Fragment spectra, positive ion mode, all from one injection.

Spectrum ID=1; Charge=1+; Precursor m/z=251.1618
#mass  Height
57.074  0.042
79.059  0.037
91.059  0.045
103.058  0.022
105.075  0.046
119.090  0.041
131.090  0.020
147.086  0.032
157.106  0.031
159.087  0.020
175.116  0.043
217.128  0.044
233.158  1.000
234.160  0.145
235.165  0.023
Ion formula probably C15H23O3+. A better scan would help confirm this. Some main peaks are unassigned, so the spectrum may be mixed. It comes off at 9.0 min.

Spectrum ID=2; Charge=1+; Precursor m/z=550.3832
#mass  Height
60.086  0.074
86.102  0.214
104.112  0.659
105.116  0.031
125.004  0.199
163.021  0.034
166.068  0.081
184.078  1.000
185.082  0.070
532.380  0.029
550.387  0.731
The ion is C28H57NO7P+. Some main peaks are unassigned, so the spectrum may be mixed. It comes off at 9.6 min.

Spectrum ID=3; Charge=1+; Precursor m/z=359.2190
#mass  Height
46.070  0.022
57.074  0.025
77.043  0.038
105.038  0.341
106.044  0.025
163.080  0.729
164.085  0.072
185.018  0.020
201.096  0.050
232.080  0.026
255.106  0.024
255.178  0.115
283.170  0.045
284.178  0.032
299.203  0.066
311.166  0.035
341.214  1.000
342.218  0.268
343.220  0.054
Ion formula probably C22H31O4+. It comes off at 10.0 min.

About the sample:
Organism: Mus musculus
Instrument: impact II
Method: reversed-phase C18, positive mode, Impact II QTOF
Project: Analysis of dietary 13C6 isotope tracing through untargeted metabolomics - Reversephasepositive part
Keywords: Kidney
MassIVE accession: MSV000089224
